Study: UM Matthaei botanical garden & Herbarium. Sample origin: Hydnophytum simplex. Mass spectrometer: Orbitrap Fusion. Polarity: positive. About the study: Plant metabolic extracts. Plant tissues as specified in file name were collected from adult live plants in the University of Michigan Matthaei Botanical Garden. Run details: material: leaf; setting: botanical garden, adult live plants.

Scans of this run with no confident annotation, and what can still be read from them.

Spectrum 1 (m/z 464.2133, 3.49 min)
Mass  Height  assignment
231.1020  4  C14H15O3+
205.0861  10  C12H13O3+
187.0754  7  C12H11O2+
164.0918  11  C6H14NO4+
147.0652  35  C6H11O4+
145.0495  9  C6H9O4+
129.0548  78  C6H9O3+
127.0391  7  C6H7O3+
121.0650  10  C8H9O+
111.0443  6  C6H7O2+
85.0290  100  C4H5O2+
83.0497  5  C5H7O+
75.0447  4  C3H7O2+
71.0498  48  C4H7O+
Assignment: [M+NH4]+ of C20H30O11; a weak lead is CC1OC(OCC2OC(OCCc3ccc(O)cc3)C(O)C(O)C2O)C(O)C(O)C1O or something close to it. Estimated probability 0.51.
Chance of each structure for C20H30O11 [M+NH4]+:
- 8% crosatoside B, CC1OC(OC2C(OCCc3ccc(O)cc3)OC(CO)C(O)C2O)C(O)C(O)C1O
- 7% CC1OC(OCC2OC(Oc3ccc(CCO)cc3)C(O)C(O)C2O)C(O)C(O)C1O
- 5% CC1OC(OCC2OC(OCCc3ccc(O)cc3)C(O)C(O)C2O)C(O)C(O)C1O
- 80% something else

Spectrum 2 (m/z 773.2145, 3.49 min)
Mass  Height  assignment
465.1029  27  C21H21O12+
303.0499  100  C15H11O7+
85.0290  12  C4H5O2+
71.0498  6  C4H7O+
Assignment: Likely formula C33H40O21 ([M+H]+, ion C33H41O21+). Likely class: Flavonoids. Estimated probability 1.00.
Chance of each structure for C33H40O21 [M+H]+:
- 8% CC1OC(OC2C(Oc3c(-c4ccc(O)c(O)c4)oc4cc(OC5OC(CO)C(O)C(O)C5O)cc(O)c4c3=O)OC(CO)C(O)C2O)C(O)C(O)C1O
- 4% CC1OC(OCC2OC(Oc3c(-c4ccc(O)cc4)oc4cc(O)c(OC5OC(CO)C(O)C(O)C5O)c(O)c4c3=O)C(O)C(O)C2O)C(O)C(O)C1O
- 3% CC1OC(OCC2OC(Oc3cc(O)c4c(=O)c(OC5OC(CO)C(O)C(O)C5O)c(-c5ccc(O)c(O)c5)oc4c3)C(O)C(O)C2O)C(O)C(O)C1O
- 85% something else

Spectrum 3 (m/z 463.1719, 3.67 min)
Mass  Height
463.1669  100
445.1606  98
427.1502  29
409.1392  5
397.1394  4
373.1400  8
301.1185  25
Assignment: Precursor loses H2O to 445.1606, 2 H2O to 427.1502, C6H10O5 to 301.1185. Formula candidates: C22H27N2O9+ 0.89. The first would be C22H26N2O9 as [M+H]+. Under C22H27N2O9+: fragment formulas: 445.1606 C22H25N2O8+, 427.1502 C22H23N2O7+, 409.1392 C22H21N2O6+, 397.1394 C21H21N2O6+, 373.1400 C19H21N2O6+, 301.1185 C16H17N2O4+.

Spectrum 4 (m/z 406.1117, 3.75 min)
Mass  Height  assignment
406.1107  100  C17H21NNaO9+ precursor
259.1109  3
244.0580  49  C11H11NNaO4+
227.0914  20  C11H15O5+
209.1532  8
209.1171  10  C12H17O3+
209.0811  12  C11H13O4+
198.0525  2  C10H9NNaO2+
191.1432  5  C13H19O+
191.1069  3  C12H15O2+
167.0703  8  C9H11O3+
133.1013  4  C10H13+
131.0857  2  C10H11+
Assignment: Best ion formula, uncertain: C17H21NNaO9+. This ion alone may not settle the call. Estimated probability 0.62.

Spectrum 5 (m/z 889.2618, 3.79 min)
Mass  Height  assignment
449.1079  51  C21H21O11+
287.0549  100  C15H11O6+
129.0547  6  C6H9O3+
115.0393  6  C5H7O3+
97.0289  5  C5H5O2+
85.0290  13  C4H5O2+
71.0498  6  C4H7O+
Assignment: [M+H]+ of C38H48O24; a weak lead is CC1OC(OCC2OC(Oc3c(-c4ccc(O)cc4)oc4cc(OC5OC(CO)C(O)C(O)C5O)cc(O)c4c3=O)C(OC3OCC(O)C(O)C3O)C(O)C2O)C(O)C(O)C1O or something close to it. Estimated probability 0.52.

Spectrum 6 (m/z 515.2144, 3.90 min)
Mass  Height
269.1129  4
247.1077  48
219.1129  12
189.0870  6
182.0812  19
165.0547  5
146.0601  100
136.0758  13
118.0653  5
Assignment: Best ion formula, uncertain: C24H35O12+. A better scan would help confirm this. Some main peaks are unassigned, so the spectrum may be mixed.

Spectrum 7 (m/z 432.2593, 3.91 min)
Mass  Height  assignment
415.2539  23
235.0963  7  C13H15O4+
225.1483  9  C13H21O3+
217.0864  5  C13H13O3+
207.1380  100  C13H19O2+
189.1273  21  C13H17O+
177.1124  29  C8H17O4+
171.1168  17  C13H15+
161.1323  5  C12H17+
149.0961  4  C10H13O+
147.1170  7  C11H15+
147.0804  5  C10H11O+
135.0805  11  C9H11O+
133.0860  85  C6H13O3+
131.0491  6  C9H7O+
89.0602  97  C4H9O2+
87.0446  5  C4H7O2+
Assignment: Likely formula C21H34O8 ([M+NH4]+, ion C21H38NO8+). A better scan would help confirm this. Estimated probability 0.76.

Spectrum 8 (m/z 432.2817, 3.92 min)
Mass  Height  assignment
415.2540  25  C18H39O10+
225.1484  17  C13H21O3+
207.1380  100  C13H19O2+
189.1274  11  C13H17O+
177.1123  18  C8H17O4+ (piece *CCOCCOCCOCCO)
171.1169  5  C13H15+
161.1325  5  C12H17+
149.0962  5  C10H13O+
147.1170  5  C11H15+
133.0860  46  C6H13O3+ (piece *CCOCCOCCO)
123.0805  5  C8H11O+
89.0602  45  C4H9O2+ (piece *CCOCCO)
Assignment: [M+NH4]+ of C18H38O10, probably Nonaethylene glycol, OCCOCCOCCOCCOCCOCCOCCOCCOCCO. Likely class: Organooxygen compounds. A better scan would help confirm this. Estimated probability 0.78.
Chance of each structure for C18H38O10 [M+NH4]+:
- 78% Nonaethylene glycol, OCCOCCOCCOCCOCCOCCOCCOCCOCCO
- 22% something else

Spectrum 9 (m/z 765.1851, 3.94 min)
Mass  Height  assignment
765.1848  77  C32H38NaO20+ precursor
471.0876  7
463.1422  100  C17H28NaO13+
409.1839  20  C19H30NaO8+
331.0992  7  C12H20NaO9+
317.0841  42  C11H18NaO9+
207.1382  11  C13H19O2+
Assignment: Likely quercetin 3-(2G-xylosylrutinoside), CC1OC(OCC2OC(Oc3c(-c4ccc(O)c(O)c4)oc4cc(O)cc(O)c4c3=O)C(OC3OCC(O)C(O)C3O)C(O)C2O)C(O)C(O)C1O or a close isomer (C32H38O20, [M+Na]+). Likely class: Flavonoids. Estimated probability 0.89.
Chance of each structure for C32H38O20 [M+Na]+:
- 8% quercetin 3-(2G-xylosylrutinoside), CC1OC(OCC2OC(Oc3c(-c4ccc(O)c(O)c4)oc4cc(O)cc(O)c4c3=O)C(OC3OCC(O)C(O)C3O)C(O)C2O)C(O)C(O)C1O
- 7% CC1OC(OCC2OC(Oc3c(-c4ccc(O)c(O)c4)oc4cc(O)cc(O)c4c3=O)C(OC3OCC(O)(CO)C3O)C(O)C2O)C(O)C(O)C1O
- 4% Helicianeoide B, CC1OC(Oc2c(-c3ccc(O)c(O)c3)oc3cc(O)cc(O)c3c2=O)C(OC2OC(COC3OCC(O)C(O)C3O)C(O)C(O)C2O)C(O)C1O
- 3% CC1OC(OCC2OC(Oc3c(-c4ccc(O)c(O)c4)oc4cc(O)cc(O)c4c3=O)C(O)C(OC3OCC(O)C(O)C3O)C2O)C(O)C(O)C1O
- 78% something else

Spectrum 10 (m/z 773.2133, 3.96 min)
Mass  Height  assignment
465.1027  31  C21H21O12+
409.1833  10
303.0498  100  C15H11O7+
225.1481  8  C13H21O3+
207.1379  42  C13H19O2+
189.1273  6  C13H17O+
181.1225  5  C11H17O2+
149.0960  6  C10H13O+
123.0806  4  C8H11O+
85.0289  10  C4H5O2+
71.0498  4  C4H7O+
Assignment: Likely Kaempferol 3-sophoroside-7-glucoside, O=c1c(OC2OC(CO)C(O)C(O)C2OC2OC(CO)C(O)C(O)C2O)c(-c2ccc(O)cc2)oc2cc(OC3OC(CO)C(O)C(O)C3O)cc(O)c12 or a close isomer (C33H40O21, [M+H]+). A better scan would help confirm this. Estimated probability 0.80.
Chance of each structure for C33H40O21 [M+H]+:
- 15% Kaempferol 3-sophoroside-7-glucoside, O=c1c(OC2OC(CO)C(O)C(O)C2OC2OC(CO)C(O)C(O)C2O)c(-c2ccc(O)cc2)oc2cc(OC3OC(CO)C(O)C(O)C3O)cc(O)c12
- 4% Kaempferol 3-sophorotrioside, O=c1c(OC2OC(CO)C(O)C(O)C2OC2OC(CO)C(O)C(O)C2OC2OC(CO)C(O)C(O)C2O)c(-c2ccc(O)cc2)oc2cc(O)cc(O)c12
- 3% O=c1c(OC2OC(CO)C(OC3OC(CO)C(O)C(O)C3O)C(O)C2O)c(-c2ccc(O)cc2)oc2cc(OC3OC(CO)C(O)C(O)C3O)cc(O)c12
- 3% O=c1c(OC2OC(CO)C(O)C(O)C2O)c(-c2ccc(O)cc2)oc2cc(OC3OC(CO)C(O)C(O)C3OC3OC(CO)C(O)C(O)C3O)cc(O)c12
- 75% something else

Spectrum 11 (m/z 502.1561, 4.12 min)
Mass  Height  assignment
305.0646  6  C15H13O7+
287.0548  26
193.0496  100  C10H9O4+
175.0390  79  C10H7O3+
165.0547  43  C9H9O3+
147.0441  100  C9H7O2+
119.0490  5  C8H7O+
Assignment: [M+NH4]+ of C21H24O13; a weak lead is O=C(O)C1=COC(OC2OC(CO)C(O)C(O)C2O)C2C(COC(=O)c3ccco3)=CC(O)C12 or something close to it. Likely class: Prenol lipids. Estimated probability 0.63.
Chance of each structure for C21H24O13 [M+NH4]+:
- 63% O=C(O)C1=COC(OC2OC(CO)C(O)C(O)C2O)C2C(COC(=O)c3ccco3)=CC(O)C12
- 3% O=C(O)C1=COC(OC2OC(CO)C(O)C(O)C2O)C2C(COC(=O)c3ccco3)=CCC12O (in silico)
- 34% something else

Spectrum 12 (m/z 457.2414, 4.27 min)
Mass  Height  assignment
457.2434  100  C21H38NaO9+ precursor
321.1337  3
303.1236  2
295.1650  3
277.1795  2
245.1030  2  C11H17O6+
227.0916  1  C11H15O5+
223.0979  2
213.1121  11  C11H17O4+
195.1018  4  C11H15O3+
187.0606  2  C8H11O5+
181.0858  6  C10H13O3+
167.0702  5  C9H11O3+
165.0913  1  C10H13O2+
163.0760  4  C10H11O2+
145.0503  1  C6H9O4+
127.0392  7  C6H7O3+
109.0289  2  C6H5O2+
85.0291  3  C4H5O2+
83.0497  17  C5H7O+
81.0341  2  C5H5O+
55.0551  1  C4H7+
Assignment: Likely formula C21H38O9 ([M+Na]+, ion C21H38NaO9+). A better scan would help confirm this. Estimated probability 0.90.

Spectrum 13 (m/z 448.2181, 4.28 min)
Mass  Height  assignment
164.0918  10  C6H14NO4+
163.0599  5  C6H11O5+
147.0652  33  C6H11O4+
145.0495  12  C6H9O4+
129.0547  79  C6H9O3+
127.0391  9  C6H7O3+
111.0444  6  C6H7O2+
85.0290  100  C4H5O2+
83.0497  5  C5H7O+
75.0447  5  C3H7O2+
71.0498  46  C4H7O+
Assignment: [M+NH4]+ of C20H30O10; a weak lead is CC1OC(OC2C(O)C(CO)OC(OCCc3ccccc3)C2O)C(O)C(O)C1O or something close to it. Estimated probability 0.52.
Chance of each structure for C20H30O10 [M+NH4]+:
- 30% 2-Phenylethyl D-rutinoside, CC1OC(OCC2OC(OCCc3ccccc3)C(O)C(O)C2O)C(O)C(O)C1O
- 5% CC1OC(OC2C(O)C(CO)OC(OCCc3ccccc3)C2O)C(O)C(O)C1O
- 4% CC1OC(OC2C(OCCc3ccccc3)OC(CO)C(O)C2O)C(O)C(O)C1O
- 61% something else

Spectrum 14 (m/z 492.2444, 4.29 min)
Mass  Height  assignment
321.1333  10
303.1225  7
245.1018  25  C11H17O6+
237.1119  4  C13H17O4+
227.0914  7  C11H15O5+
213.1121  100  C11H17O4+
195.1015  16  C11H15O3+
187.0601  9  C8H11O5+
181.0860  5  C10H13O3+
167.0702  19  C9H11O3+
163.0753  13  C10H11O2+
145.0496  24  C6H9O4+
127.0391  19  C6H7O3+
119.0705  11  C5H11O3+
109.0287  8  C6H5O2+
101.0601  29  C5H9O2+
97.0289  12  C5H5O2+
85.0290  8  C4H5O2+
83.0497  33  C5H7O+
59.0499  9  C3H7O+
Assignment: Best ion formula, uncertain: C22H38NO11+. Estimated probability 0.65.

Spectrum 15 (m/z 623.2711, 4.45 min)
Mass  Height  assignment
245.1017  10  C11H17O6+
227.0912  6  C11H15O5+
219.1016  100  C13H15O3+
203.1071  9  C13H15O2+
145.0495  7  C6H9O4+
127.0392  12  C6H7O3+
119.0706  7  C5H11O3+
101.0601  32  C5H9O2+
97.0286  5  C5H5O2+
85.0289  10  C4H5O2+
83.0497  18  C5H7O+
59.0500  12  C3H7O+
Assignment: Best ion formula, uncertain: C29H44NaO13+. A better scan would help confirm this. Estimated probability 0.61.

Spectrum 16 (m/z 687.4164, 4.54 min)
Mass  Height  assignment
345.3000  22  C20H41O4+
327.2891  99  C20H39O3+
309.2789  100  C20H37O2+
297.2794  29  C19H37O2+
291.2682  92  C20H35O+
279.2686  27  C19H35O+
273.2578  26  C20H33+
235.2055  18  C16H27O+
217.1952  25  C16H25+
191.1793  15  C14H23+
163.1482  25  C12H19+
153.1271  18  C10H17O+
149.1326  34  C11H17+
137.1325  32  C10H17+
135.1171  18  C10H15+
123.1170  49  C9H15+
121.1014  17  C9H13+
109.1016  35  C8H13+
99.0808  33  C6H11O+
95.0861  30  C7H11+
85.0653  48  C5H9O+
81.0706  33  C6H9+
Assignment: Best ion formula, uncertain: C32H63O15+. Estimated probability 0.81.

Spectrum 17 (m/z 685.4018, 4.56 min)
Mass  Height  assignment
343.2842  54  C20H39O4+
325.2735  57  C20H37O3+
317.0662  13  C16H13O7+
307.2631  100  C20H35O2+
295.2631  34  C19H35O2+
289.2527  67  C20H33O+
271.2421  45  C20H31+
215.1795  16  C16H23+
189.1642  14  C14H21+
177.1644  15  C13H21+
163.1481  17  C12H19+
161.1331  14  C12H17+
149.1324  26  C11H17+
147.1171  17  C11H15+
137.1321  21  C10H17+
135.1167  20  C10H15+
127.1123  15  C8H15O+
123.1170  34  C9H15+
121.1015  22  C9H13+
109.1016  32  C8H13+
99.0809  50  C6H11O+
95.0860  33  C7H11+
Assignment: Likely formula C32H60O15 ([M+H]+, ion C32H61O15+). Estimated probability 0.74.

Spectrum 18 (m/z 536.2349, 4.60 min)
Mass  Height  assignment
195.1017  100  C11H15O3+
163.0755  14  C10H11O2+
163.0604  5  C6H11O5+
145.0496  25  C6H9O4+
127.0392  14  C6H7O3+
97.0289  9  C5H5O2+
85.0290  32  C4H5O2+
Assignment: [M+NH4]+ of C23H34O13; a weak lead is C=CCc1cc(OC)c(OC2OC(COC3OC(CO)C(O)C(O)C3O)C(O)C(O)C2O)c(OC)c1 or something close to it. Estimated probability 0.52.
Chance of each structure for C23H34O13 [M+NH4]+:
- 23% C=CCc1cc(OC)c(OC2OC(COC3OC(CO)C(O)C(O)C3O)C(O)C(O)C2O)c(OC)c1
- 77% something else

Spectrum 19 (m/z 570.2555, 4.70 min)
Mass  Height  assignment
361.1648  31  C20H25O6+
343.1539  7  C20H23O5+
317.1377  7  C18H21O5+
221.1173  26  C13H17O3+
195.1018  6  C11H15O3+
193.0860  67  C11H13O3+
189.0911  7  C12H13O2+
181.0861  8  C10H13O3+
177.0911  100  C11H13O2+
167.0702  8  C9H11O3+
Assignment: [M+NH4]+ of C27H36O12; a weak lead is COc1cc(C2Oc3c(OC)cc(CCCO)cc3C2COC2OC(CO)C(O)C(O)C2O)cc(OC)c1O or something close to it. Estimated probability 0.52.
Chance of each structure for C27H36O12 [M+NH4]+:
- 25% COc1cc(C2Oc3c(OC)cc(CCCO)cc3C2COC2OC(CO)C(O)C(O)C2O)cc(OC)c1O
- 75% something else

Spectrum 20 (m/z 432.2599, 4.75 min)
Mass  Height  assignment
207.1381  62  C13H19O2+
189.1275  21  C13H17O+
179.1431  11  C12H19O+
165.1275  100  C11H17O+
161.1328  5  C12H17+
147.1170  10  C11H15+
137.0962  4  C9H13O+
123.1171  12  C9H15+
85.0290  7  C4H5O2+
Assignment: Likely formula C21H34O8 ([M+NH4]+, ion C21H38NO8+). Estimated probability 0.73.

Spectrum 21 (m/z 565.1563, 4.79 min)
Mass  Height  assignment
419.0975  5  C20H19O10+
287.0550  100  C15H11O6+
129.0548  11  C6H9O3+
115.0393  5  C5H7O3+
85.0290  23  C4H5O2+
71.0499  13  C4H7O+
Assignment: [M+H]+ of C26H28O14; a weak lead is CC1OC(OC2C(Oc3c(-c4ccc(O)cc4)oc4cc(O)cc(O)c4c3=O)OCC(O)C2O)C(O)C(O)C1O or something close to it. Estimated probability 0.53.
Chance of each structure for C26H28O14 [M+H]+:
- 7% CC1OC(OC2C(Oc3c(-c4ccc(O)cc4)oc4cc(O)cc(O)c4c3=O)OCC(O)C2O)C(O)C(O)C1O
- 4% Artabotryside B, CC1OC(OC2C(Oc3c(-c4ccc(O)cc4)oc4cc(O)cc(O)c4c3=O)OC(CO)C2O)C(O)C(O)C1O
- 89% something else

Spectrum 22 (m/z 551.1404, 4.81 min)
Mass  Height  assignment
419.0971  10  C20H19O10+
401.0866  4  C20H17O9+
383.0763  9  C20H15O8+
353.0655  6  C19H13O7+
329.0659  4  C17H13O7+
287.0549  100  C15H11O6+
133.0496  14  C5H9O4+
115.0392  16  C5H7O3+
99.0445  6  C5H7O2+
97.0288  14  C5H5O2+
87.0446  10  C4H7O2+
85.0289  5  C4H5O2+
73.0291  4  C3H5O2+
69.0342  8  C4H5O+
Assignment: [M+H]+ of C25H26O14; a weak lead is O=c1c(OC2OC(CO)C(O)C2OC2OCC(O)C(O)C2O)c(-c2ccc(O)cc2)oc2cc(O)cc(O)c12 or something close to it. Estimated probability 0.53.
Chance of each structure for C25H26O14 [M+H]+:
- 15% O=c1c(OC2OC(CO)C(O)C2OC2OCC(O)C(O)C2O)c(-c2ccc(O)cc2)oc2cc(O)cc(O)c12
- 4% O=c1c(OC2OCC(O)C(O)C2OC2OCC(O)C(O)C2O)c(-c2ccc(O)cc2)oc2cc(O)cc(O)c12
- 81% something else
